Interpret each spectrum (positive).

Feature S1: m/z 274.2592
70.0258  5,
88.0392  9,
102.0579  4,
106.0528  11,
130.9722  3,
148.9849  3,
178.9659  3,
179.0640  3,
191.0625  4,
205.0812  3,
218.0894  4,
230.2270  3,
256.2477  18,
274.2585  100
Mass differences fit H2O to 256.2477. No formula scored well. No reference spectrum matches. RT = 253 s

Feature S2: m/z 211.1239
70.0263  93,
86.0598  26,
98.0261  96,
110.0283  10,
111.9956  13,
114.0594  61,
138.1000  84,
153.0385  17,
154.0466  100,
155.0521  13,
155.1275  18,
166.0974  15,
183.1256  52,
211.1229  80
No formula scored well. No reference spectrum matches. RT = 263 s

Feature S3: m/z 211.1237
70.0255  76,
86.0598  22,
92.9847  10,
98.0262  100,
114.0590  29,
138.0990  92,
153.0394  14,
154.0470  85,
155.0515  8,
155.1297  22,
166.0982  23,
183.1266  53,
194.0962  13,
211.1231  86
Mass differences fit NH3 to 194.0962. No formula scored well. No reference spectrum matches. RT = 265 s

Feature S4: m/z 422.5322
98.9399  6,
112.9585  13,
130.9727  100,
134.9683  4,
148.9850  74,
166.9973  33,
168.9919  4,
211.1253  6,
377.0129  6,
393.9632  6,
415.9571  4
Likely inorganic or metal-containing ion. Confidence 0.80. RT = 267 s

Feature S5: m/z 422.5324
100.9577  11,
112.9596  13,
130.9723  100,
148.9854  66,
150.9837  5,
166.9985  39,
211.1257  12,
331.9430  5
Likely inorganic or metal-containing ion. Confidence 0.80. RT = 269 s

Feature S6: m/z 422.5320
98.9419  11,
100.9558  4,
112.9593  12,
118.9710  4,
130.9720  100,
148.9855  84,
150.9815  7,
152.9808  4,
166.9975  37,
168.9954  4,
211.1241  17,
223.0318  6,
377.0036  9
Likely inorganic or metal-containing ion. Confidence 0.80. RT = 270 s

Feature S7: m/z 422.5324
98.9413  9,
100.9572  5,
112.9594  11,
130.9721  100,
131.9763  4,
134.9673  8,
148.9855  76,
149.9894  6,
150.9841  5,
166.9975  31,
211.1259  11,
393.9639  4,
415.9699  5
Likely inorganic or metal-containing ion. Confidence 0.80. RT = 274 s

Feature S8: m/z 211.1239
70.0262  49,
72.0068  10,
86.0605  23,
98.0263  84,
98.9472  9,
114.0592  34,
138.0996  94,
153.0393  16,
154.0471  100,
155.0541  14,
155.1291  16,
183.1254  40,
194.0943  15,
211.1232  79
No formula scored well. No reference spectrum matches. RT = 296 s

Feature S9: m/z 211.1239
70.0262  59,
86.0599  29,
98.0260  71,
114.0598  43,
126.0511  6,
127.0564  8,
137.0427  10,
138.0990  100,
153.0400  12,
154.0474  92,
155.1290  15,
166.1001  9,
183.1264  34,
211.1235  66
No formula scored well. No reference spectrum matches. RT = 301 s

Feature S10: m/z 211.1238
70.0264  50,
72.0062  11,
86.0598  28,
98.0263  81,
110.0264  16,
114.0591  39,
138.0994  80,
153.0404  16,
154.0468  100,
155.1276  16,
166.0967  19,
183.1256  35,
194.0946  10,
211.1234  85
No formula scored well. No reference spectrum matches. RT = 303 s

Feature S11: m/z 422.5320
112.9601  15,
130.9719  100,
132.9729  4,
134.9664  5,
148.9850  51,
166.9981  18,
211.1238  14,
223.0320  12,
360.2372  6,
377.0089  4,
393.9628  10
Likely inorganic or metal-containing ion. Confidence 0.80. RT = 304 s

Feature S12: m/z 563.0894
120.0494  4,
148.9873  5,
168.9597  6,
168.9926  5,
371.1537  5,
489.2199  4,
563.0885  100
Likely inorganic or metal-containing ion. This scan alone may not settle the call. Confidence 0.75. RT = 305 s

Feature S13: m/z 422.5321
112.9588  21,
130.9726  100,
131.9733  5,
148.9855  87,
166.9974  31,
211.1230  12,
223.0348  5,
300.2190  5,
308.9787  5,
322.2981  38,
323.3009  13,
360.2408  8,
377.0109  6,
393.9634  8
Likely inorganic or metal-containing ion. Confidence 0.80. RT = 306 s

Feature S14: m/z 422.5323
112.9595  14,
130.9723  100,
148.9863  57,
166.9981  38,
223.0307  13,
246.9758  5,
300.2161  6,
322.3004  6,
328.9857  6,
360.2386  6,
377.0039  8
Likely inorganic or metal-containing ion. Confidence 0.80. RT = 308 s

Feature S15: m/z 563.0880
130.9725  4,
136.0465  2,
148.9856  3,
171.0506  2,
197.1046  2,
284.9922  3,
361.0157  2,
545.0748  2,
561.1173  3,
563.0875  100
Likely inorganic or metal-containing ion. This scan alone may not settle the call. Confidence 0.78. RT = 309 s

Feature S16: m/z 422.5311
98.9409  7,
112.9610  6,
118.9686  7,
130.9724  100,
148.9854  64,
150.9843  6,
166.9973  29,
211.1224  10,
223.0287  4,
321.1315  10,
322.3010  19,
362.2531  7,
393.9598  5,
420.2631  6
Likely inorganic or metal-containing ion. Confidence 0.80. RT = 310 s

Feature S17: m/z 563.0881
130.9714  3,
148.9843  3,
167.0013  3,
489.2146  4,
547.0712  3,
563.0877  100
Likely inorganic or metal-containing ion. This scan alone may not settle the call. Confidence 0.78. RT = 311 s

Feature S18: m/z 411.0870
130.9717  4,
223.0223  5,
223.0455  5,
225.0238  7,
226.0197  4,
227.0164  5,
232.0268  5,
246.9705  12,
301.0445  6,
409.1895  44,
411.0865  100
Likely inorganic or metal-containing ion. This scan alone may not settle the call. Confidence 0.78. RT = 316 s

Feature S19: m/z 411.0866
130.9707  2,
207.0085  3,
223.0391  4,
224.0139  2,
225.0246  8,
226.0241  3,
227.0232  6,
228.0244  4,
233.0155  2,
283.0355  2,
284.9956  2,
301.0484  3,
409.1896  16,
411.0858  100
Likely inorganic or metal-containing ion. This scan alone may not settle the call. Confidence 0.78. RT = 317 s

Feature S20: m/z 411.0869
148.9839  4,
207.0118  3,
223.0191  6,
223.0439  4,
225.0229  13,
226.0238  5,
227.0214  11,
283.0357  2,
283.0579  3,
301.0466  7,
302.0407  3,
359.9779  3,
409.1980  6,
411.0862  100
Likely inorganic or metal-containing ion. This scan alone may not settle the call. Confidence 0.78. RT = 320 s

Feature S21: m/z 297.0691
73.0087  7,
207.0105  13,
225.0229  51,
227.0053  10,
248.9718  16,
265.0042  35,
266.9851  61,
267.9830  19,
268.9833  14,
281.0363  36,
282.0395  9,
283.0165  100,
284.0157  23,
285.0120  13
Likely metal adduct ion. This scan alone may not settle the call. Confidence 0.54. RT = 321 s

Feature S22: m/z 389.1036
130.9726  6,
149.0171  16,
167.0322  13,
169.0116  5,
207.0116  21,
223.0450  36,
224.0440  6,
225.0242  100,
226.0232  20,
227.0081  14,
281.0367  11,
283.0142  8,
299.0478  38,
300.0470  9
No formula scored well. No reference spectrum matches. RT = 323 s

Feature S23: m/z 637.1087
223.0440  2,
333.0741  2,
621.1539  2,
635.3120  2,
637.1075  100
Ion formula probably C32H18N6NaO8+. RT = 328 s

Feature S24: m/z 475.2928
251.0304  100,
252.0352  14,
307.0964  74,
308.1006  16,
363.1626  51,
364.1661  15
Ion formula probably C26H35N8O+. This ion alone may not settle the call. Much of the strong signal is not assigned to this ion. RT = 342 s

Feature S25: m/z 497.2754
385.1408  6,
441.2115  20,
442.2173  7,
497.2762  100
Ion formula probably C26H34N8NaO+. This scan alone may not settle the call. Confidence 0.78. RT = 342 s.
Peak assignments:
- 497.2762 C26H34N8NaO+ (precursor)
- 441.2115 C22H26N8NaO+

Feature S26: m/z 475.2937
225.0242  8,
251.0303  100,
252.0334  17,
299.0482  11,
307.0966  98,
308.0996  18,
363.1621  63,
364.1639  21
Ion formula probably C26H35N8O+. This ion alone may not settle the call. Much of the strong signal is not assigned to this ion. RT = 343 s

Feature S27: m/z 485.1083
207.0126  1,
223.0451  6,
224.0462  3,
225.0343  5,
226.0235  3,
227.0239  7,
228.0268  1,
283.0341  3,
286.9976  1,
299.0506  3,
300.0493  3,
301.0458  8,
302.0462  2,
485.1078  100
Likely siloxane background ion. This scan alone may not settle the call. Confidence 0.93. RT = 345 s

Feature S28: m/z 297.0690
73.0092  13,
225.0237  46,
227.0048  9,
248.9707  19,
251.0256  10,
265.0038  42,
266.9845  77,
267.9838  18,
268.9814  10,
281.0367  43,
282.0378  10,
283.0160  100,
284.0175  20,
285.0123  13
Likely metal adduct ion. This scan alone may not settle the call. Confidence 0.61. RT = 345 s

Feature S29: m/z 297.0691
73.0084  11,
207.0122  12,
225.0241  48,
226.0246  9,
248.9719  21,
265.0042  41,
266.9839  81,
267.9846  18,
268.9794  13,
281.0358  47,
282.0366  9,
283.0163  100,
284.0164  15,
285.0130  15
Likely metal adduct ion. Confidence 0.70. RT = 347 s

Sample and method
MS platform: impact HD
Run type: pooled QC
Title: Human Skin Microbiome Isolates
